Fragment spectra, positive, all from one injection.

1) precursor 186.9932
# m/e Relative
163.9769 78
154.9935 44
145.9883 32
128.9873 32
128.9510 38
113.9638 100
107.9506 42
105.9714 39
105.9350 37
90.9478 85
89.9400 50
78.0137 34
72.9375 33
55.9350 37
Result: Likely inorganic or metal-containing ion. Estimated probability 0.80. RT 41 s.

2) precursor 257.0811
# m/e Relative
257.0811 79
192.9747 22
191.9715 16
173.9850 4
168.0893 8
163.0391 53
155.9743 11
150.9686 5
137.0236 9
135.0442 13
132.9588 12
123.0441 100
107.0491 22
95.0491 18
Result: [M+H]+ of C15H12O4, probably Dihydrodaidzein, O=C1c2ccc(O)cc2OCC1c1ccc(O)cc1. Likely class: Isoflavonoids. Estimated probability 0.84. RT 52 s.
Possible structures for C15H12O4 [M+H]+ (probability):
- Dihydrodaidzein, O=C1c2ccc(O)cc2OCC1c1ccc(O)cc1 84%
- 4,6-dihydroxy-2-(4-hydroxyphenyl)-2,3-dihydroinden-1-one, O=C1c2cc(O)cc(O)c2CC1c1ccc(O)cc1 3%
- none of these 13%
Fragment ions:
- 257.0811: C15H13O4+ precursor
- 163.0391: C9H7O3+ from *C1COc2cc(O)ccc2C1=O
- 137.0236: C7H5O3+
- 135.0442: C8H7O2+
- 123.0441: C7H7O2+
- 107.0491: C7H7O+
- 95.0491: C6H7O+ from *c1ccc(O)cc1

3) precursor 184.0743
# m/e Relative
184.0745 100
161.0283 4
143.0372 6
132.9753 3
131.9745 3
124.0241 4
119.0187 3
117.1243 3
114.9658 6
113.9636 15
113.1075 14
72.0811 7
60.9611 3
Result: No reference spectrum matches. Formula: undetermined. RT 61 s.

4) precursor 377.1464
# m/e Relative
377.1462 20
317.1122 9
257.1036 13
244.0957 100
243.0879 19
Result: [M+H]+ of C17H20N4O6, probably Riboflavin, Cc1cc2nc3c(=O)[nH]c(=O)nc-3n(CC(O)C(O)C(O)CO)c2cc1C. Likely class: Pteridines and derivatives. A better scan would help confirm this. Estimated probability 0.76. RT 291 s.
Possible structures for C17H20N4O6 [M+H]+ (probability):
- Riboflavin, Cc1cc2nc3c(=O)[nH]c(=O)nc-3n(CC(O)C(O)C(O)CO)c2cc1C 76%
- none of these 24%
Fragment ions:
- 377.1462: C17H21N4O6+ precursor
- 257.1036: C13H13N4O2+ from *Cn1c2nc(=O)[nH]c(=O)c-2nc2cc(C)c(C)cc21
- 244.0957: C12H12N4O2+•
- 243.0879: C12H11N4O2+ from *n1c2nc(=O)[nH]c(=O)c-2nc2cc(C)c(C)cc21

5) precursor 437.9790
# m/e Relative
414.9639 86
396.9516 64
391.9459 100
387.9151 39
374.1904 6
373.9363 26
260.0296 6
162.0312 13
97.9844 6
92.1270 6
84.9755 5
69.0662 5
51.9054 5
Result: Likely inorganic or metal-containing ion. Estimated probability 0.80. RT 337 s.

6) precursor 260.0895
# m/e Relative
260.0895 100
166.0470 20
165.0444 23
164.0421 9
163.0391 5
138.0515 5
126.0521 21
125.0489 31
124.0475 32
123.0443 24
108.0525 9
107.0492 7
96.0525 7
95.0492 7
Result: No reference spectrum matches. Formula: undetermined. RT 409 s.

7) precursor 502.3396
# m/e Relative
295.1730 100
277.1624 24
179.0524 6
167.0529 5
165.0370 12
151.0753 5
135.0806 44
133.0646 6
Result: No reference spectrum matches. Tentative formulas, best first: C27H52NO3S2+ (77% of fragment height). Top candidate: [M+H]+ of C27H51NO3S2. If C27H52NO3S2+: fragment formulas: 295.1730 C17H27O2S+, 179.0524 C10H11OS+, 167.0529 C9H11OS+, 165.0370 C9H9OS+, 151.0753 C9H11O2+, 135.0806 C9H11O+, 133.0646 C9H9O+. RT 693 s.

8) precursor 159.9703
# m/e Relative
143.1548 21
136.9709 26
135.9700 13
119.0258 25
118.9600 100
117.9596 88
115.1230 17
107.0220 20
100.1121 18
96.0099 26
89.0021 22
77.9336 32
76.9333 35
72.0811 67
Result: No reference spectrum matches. Formula: undetermined. Losses from the precursor: C2H2O to 117.9596. RT 844 s.

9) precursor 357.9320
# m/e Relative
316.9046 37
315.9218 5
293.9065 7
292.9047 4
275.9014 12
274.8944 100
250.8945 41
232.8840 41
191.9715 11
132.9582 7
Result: Likely inorganic or metal-containing ion. Estimated probability 0.80. RT 851 s.

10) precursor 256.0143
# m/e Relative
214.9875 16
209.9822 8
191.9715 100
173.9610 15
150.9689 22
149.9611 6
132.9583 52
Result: Likely inorganic or metal-containing ion. Estimated probability 0.80. RT 854 s.

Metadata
Source: E. coli strain K12
Mass spectrometer: Q Exactive
Preparation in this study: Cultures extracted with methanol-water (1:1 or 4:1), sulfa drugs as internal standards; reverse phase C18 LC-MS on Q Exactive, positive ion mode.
This injection: extract: methanol-water 1:1; time: 120 h; method: reverse phase C18, positive mode, Q Exactive; setting: anaerobic; medium: PBS 1x enriched with chemical compounds; material: bacterial culture
Study: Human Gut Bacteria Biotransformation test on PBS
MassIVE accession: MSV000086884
